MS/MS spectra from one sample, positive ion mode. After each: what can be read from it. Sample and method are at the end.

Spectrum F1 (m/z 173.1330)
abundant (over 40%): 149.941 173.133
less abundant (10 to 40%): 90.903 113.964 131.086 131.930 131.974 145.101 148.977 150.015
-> Ion formula probably C13H17+. A better scan would help confirm this. Some main peaks are unassigned, so the spectrum may be mixed. tR 2.9 min.

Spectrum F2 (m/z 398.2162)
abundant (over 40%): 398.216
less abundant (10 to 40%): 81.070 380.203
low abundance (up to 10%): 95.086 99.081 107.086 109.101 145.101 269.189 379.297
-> C18H33NNaO7+; most likely C18H33NO7 as [M+Na]+. No structure assigned. This ion alone may not settle the call. Estimated probability 0.70. tR 3.7 min.
Peaks:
81.070 C6H9+
95.086 C7H11+
99.081 C6H11O+
107.086 C8H11+
109.101 C8H13+
145.101 C11H13+
398.216 precursor

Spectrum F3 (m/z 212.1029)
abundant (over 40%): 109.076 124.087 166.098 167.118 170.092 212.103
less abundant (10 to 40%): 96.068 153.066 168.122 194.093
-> [M+H]+ of C9H13N3O3; best candidate, uncertain: N-Acetyl-3-methylhistidine, CC(=O)NC(Cc1cncn1C)C(=O)O. Class: Carboxylic acids and derivatives. Estimated probability 0.53. tR 0.3 min.
Possible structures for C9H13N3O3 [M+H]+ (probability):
N-Acetyl-3-methylhistidine, CC(=O)NC(Cc1cncn1C)C(=O)O, p=0.53
other, p=0.47
Peaks:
109.076 C6H9N2+
124.087 C6H10N3+
153.066 C7H9N2O2+
166.098 C8H12N3O+
170.092 C7H12N3O2+
194.093 C9H12N3O2+
212.103 precursor

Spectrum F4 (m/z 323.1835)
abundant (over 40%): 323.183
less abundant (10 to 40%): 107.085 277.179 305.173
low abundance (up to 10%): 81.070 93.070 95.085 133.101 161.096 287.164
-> Neutral losses: H2O to 305.173, CH2O2 to 277.179. By mass alone: 133.101 C10H13+, 107.085 C8H11+, 95.085 C7H11+, 93.070 C7H9+, 81.070 C6H9+. tR 3.9 min.

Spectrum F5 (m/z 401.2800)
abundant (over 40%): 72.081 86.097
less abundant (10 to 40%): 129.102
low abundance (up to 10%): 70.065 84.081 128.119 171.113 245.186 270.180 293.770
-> Tentative formulas, best first: C24H37N2O3+ (87% of fragment height). Top candidate: [M+H]+ of C24H36N2O3. Under C24H37N2O3+: main product ions: 245.186 C12H25N2O3+, 171.113 C8H15N2O2+, 129.102 C6H13N2O+, 86.097 C5H12N+, 84.081 C5H10N+, 72.081 C4H10N+, 70.065 C4H8N+. tR 3.0 min.

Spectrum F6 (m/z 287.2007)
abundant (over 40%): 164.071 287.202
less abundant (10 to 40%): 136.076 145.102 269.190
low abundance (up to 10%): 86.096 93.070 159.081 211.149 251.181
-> Composition C19H27O2+; not identified further. A better scan would help confirm this. tR 3.0 min.

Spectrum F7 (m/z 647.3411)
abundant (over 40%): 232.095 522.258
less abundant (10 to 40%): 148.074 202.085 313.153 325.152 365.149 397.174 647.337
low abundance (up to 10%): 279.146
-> C34H48N4NaO7+; most likely C34H48N4O7 as [M+Na]+. No structure assigned. Estimated probability 0.82. tR 3.8 min.
Peaks:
148.074 C7H11NNaO+
202.085 C10H10N4O+•
232.095 C11H15NNaO3+
313.153 C16H22N2NaO3+
397.174 C20H26N2NaO5+
522.258 C27H37N3NaO6+
647.337 precursor

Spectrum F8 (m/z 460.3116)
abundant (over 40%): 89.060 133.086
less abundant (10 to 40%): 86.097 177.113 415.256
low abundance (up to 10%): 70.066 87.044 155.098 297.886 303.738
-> Ion formula probably C20H46NO10+. Class: Organooxygen compounds. Estimated probability 0.88. tR 2.6 min.
Peaks:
87.044 C4H7O2+
89.060 C4H9O2+
133.086 C6H13O3+
177.113 C8H17O4+

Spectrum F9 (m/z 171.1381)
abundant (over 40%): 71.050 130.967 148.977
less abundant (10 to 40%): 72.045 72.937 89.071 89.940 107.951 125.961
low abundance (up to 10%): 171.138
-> Composition C10H19O2+; not identified further. Some main peaks are unassigned, so the spectrum may be mixed. tR 2.3 min.

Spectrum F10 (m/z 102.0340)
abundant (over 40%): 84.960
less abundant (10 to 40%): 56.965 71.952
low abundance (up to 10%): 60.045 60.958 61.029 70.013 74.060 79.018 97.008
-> Unknown. tR 1.9 min.

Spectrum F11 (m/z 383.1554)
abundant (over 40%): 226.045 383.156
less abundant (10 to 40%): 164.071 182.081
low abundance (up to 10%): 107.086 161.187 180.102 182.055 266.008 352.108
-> Tentative formulas, best first: C16H23N4O7+ (73% of fragment height). tR 3.5 min.

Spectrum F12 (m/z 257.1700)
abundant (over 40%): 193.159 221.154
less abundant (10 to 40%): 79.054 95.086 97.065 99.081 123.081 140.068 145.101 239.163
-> By mass alone: 123.081 C8H11O+, 99.081 C6H11O+, 97.065 C6H9O+, 95.086 C7H11+, 79.054 C6H7+. tR 3.7 min.

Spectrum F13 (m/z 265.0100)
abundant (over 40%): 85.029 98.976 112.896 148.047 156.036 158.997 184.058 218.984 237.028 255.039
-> Reads as inorganic or metal-containing ion. A better scan would help confirm this. Estimated probability 0.78. tR 0.2 min.

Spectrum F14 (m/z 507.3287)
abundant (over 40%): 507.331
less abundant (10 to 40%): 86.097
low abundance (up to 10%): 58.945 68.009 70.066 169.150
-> By mass alone: 86.097 C5H12N+, 70.066 C4H8N+. tR 3.4 min.

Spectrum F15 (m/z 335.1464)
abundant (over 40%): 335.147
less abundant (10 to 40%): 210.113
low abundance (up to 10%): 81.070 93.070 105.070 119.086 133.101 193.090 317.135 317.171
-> Ion formula probably C16H24NaO6+. This ion alone may not settle the call. tR 3.4 min.

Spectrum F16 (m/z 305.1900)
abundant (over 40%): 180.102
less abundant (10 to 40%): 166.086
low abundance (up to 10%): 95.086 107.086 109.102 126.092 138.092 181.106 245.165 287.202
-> By mass alone: 126.092 C7H12NO+, 109.102 C8H13+, 107.086 C8H11+, 95.086 C7H11+. tR 3.8 min.

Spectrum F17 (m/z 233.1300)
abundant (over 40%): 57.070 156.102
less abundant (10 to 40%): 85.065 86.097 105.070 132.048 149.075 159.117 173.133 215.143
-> By mass alone: 159.117 C12H15+, 105.070 C8H9+, 86.097 C5H12N+, 85.065 C5H9O+, 57.070 C4H9+. tR 3.8 min.

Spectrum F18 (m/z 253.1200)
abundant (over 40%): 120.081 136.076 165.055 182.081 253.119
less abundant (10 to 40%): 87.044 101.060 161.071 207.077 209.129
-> By mass alone: 136.076 C8H10NO+, 120.081 C8H10N+, 101.060 C5H9O2+, 87.044 C4H7O2+. tR 0.4 min.

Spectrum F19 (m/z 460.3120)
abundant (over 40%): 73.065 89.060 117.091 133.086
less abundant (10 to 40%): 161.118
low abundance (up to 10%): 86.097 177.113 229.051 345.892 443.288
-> [M+NH4]+ of C20H42O10, probably PEG-10EO, CCOCCOCCOCCOCCOCCOCCOCCOCCOCCO. Class: Organooxygen compounds. Estimated probability 0.74. tR 3.2 min.
Possible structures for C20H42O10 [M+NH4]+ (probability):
PEG-10EO, CCOCCOCCOCCOCCOCCOCCOCCOCCOCCO, p=0.74
other, p=0.26
Peaks:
73.065 C4H9O+ (*CCOCC)
89.060 C4H9O2+
117.091 C6H13O2+ (*CCOCCOCC)
133.086 C6H13O3+
161.118 C8H17O3+ (*CCOCCOCCOCC)
177.113 C8H17O4+

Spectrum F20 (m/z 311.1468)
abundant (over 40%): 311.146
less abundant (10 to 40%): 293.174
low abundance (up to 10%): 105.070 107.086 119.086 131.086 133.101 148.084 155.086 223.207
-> By mass alone: 155.086 C12H11+, 133.101 C10H13+, 131.086 C10H11+, 119.086 C9H11+, 107.086 C8H11+, 105.070 C8H9+. tR 3.1 min.

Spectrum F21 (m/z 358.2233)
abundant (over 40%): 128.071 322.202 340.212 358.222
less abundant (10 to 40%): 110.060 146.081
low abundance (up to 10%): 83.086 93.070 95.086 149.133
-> Neutral losses: 2 H2O to 322.202. Tentative formulas, best first: C18H32NO6+ (93% of fragment height). Top candidate: [M+H]+ of C18H31NO6. Under C18H32NO6+: peaks explained: 340.212 C18H30NO5+, 322.202 C18H28NO4+, 149.133 C11H17+, 146.081 C6H12NO3+, 128.071 C6H10NO2+, 110.060 C6H8NO+, 95.086 C7H11+, 93.070 C7H9+, 83.086 C6H11+. tR 3.7 min.

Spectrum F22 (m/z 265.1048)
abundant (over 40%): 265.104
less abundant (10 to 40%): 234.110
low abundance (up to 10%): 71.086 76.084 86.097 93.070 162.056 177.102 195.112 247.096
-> By mass alone: 93.070 C7H9+, 86.097 C5H12N+, 71.086 C5H11+. tR 2.7 min.

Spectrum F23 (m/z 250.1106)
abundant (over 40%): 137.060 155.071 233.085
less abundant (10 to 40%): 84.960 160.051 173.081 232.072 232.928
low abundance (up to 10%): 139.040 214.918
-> C10H20NO4S+; most likely C10H16O4S as [M+NH4]+. No structure assigned. Estimated probability 0.84. tR 1.1 min.
Peaks:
137.060 C8H9O2+
155.071 C8H11O3+
173.081 C8H13O4+
233.085 C10H17O4S+

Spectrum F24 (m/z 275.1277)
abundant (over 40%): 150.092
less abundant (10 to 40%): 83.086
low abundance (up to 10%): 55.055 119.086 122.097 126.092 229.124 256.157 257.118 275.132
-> By mass alone: 150.092 C9H12NO+, 126.092 C7H12NO+, 122.097 C8H12N+, 83.086 C6H11+. tR 3.1 min.

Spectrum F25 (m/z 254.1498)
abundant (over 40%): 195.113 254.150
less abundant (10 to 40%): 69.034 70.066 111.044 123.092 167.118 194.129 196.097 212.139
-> C12H20N3O3+; most likely C12H19N3O3 as [M+H]+. No structure assigned. Estimated probability 0.77. tR 0.6 min.
Possible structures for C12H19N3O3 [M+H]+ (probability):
CC(=O)NCCCC1NC(=O)C2CCCN2C1=O (in silico), p=0.19
other, p=0.81
Peaks:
69.034 C4H5O+
70.066 C4H8N+
111.044 C6H7O2+
123.092 C7H11N2+
167.118 C9H15N2O+
194.129 C10H16N3O+
195.113 C10H15N2O2+
196.097 C10H14NO3+
212.139 C10H18N3O2+
254.150 precursor

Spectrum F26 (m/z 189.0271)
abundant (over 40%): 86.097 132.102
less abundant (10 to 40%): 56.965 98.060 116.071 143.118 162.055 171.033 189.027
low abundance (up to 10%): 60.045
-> Composition C7H6N2NaO3+; not identified further. This ion alone may not settle the call. Some main peaks are unassigned, so the spectrum may be mixed. tR 0.7 min.

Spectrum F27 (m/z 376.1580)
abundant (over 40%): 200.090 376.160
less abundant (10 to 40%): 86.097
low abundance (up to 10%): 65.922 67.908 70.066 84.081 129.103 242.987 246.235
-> By mass alone: 129.103 C6H13N2O+, 86.097 C5H12N+, 70.066 C4H8N+. Tentative formulas, best first: C14H27NNaO9+ (69% of fragment height). tR 0.5 min.

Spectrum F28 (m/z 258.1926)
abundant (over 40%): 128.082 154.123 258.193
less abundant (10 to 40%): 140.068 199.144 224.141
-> C11H24N5O2+; most likely C11H23N5O2 as [M+H]+. No structure assigned. Class: Carboxylic acids and derivatives. Estimated probability 0.86. tR 0.8 min.
Possible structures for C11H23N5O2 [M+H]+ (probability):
CC(C)CC(NC(=O)CCCN=C(N)N)C(N)=O (in silico), p=0.12
CCC(C)C(NC(=O)CCCN=C(N)N)C(N)=O (in silico), p=0.05
other, p=0.83
Peaks:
128.082 C5H10N3O+
154.123 C9H16NO+
199.144 C10H19N2O2+
258.193 precursor

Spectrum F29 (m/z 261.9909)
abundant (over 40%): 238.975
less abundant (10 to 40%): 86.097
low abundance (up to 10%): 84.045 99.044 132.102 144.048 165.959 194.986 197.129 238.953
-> No annotation. tR 0.7 min.

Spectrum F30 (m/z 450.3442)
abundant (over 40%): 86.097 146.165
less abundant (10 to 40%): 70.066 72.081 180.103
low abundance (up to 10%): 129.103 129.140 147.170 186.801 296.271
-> Tentative formulas, best first: C24H44N5O3+ (81% of fragment height). Top candidate: [M+H]+ of C24H43N5O3. Under C24H44N5O3+: assigned ions: 180.103 C10H14NO2+, 146.165 C7H20N3+, 129.140 C7H17N2+, 129.103 C6H13N2O+, 86.097 C5H12N+, 72.081 C4H10N+, 70.066 C4H8N+. tR 2.7 min.

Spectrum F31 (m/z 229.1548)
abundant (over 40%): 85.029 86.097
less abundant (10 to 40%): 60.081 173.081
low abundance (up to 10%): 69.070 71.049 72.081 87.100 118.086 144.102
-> C11H21N2O3+; most likely C11H20N2O3 as [M+H]+. No structure assigned. Class: Carboxylic acids and derivatives. A better scan would help confirm this. Estimated probability 0.72. tR 0.6 min.
Peaks:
60.081 C3H10N+
85.029 C4H5O2+
86.097 C5H12N+

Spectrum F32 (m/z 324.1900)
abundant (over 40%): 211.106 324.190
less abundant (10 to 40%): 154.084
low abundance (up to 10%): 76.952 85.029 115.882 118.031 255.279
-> Ion formula probably C14H27N3NaO4+. Estimated probability 0.54. tR 2.1 min.
Peaks:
85.029 C4H5O2+
154.084 C6H13NNaO2+
211.106 C8H16N2NaO3+
324.190 precursor

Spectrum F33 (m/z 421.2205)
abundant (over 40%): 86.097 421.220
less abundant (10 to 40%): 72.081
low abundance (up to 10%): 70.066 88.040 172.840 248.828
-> By mass alone: 86.097 C5H12N+, 72.081 C4H10N+, 70.066 C4H8N+. tR 2.3 min.

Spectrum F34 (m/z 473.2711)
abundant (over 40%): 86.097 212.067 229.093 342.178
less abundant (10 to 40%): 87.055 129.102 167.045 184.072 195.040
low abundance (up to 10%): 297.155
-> By mass alone: 87.055 C3H7N2O+, 86.097 C5H12N+. tR 2.6 min.

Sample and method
Organism or sample type: Rattus norvegicus
Instrument: Q Exactive
Study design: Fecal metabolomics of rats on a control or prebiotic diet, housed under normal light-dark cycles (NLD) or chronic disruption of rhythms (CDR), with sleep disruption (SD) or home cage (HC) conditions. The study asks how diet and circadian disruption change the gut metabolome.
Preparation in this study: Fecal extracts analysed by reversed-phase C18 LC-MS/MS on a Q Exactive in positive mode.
Material: feces
Treatment: prebiotic diet
Setting: chronic disruption of rhythms
Project: ONR Primary - Rat - fecal
Repository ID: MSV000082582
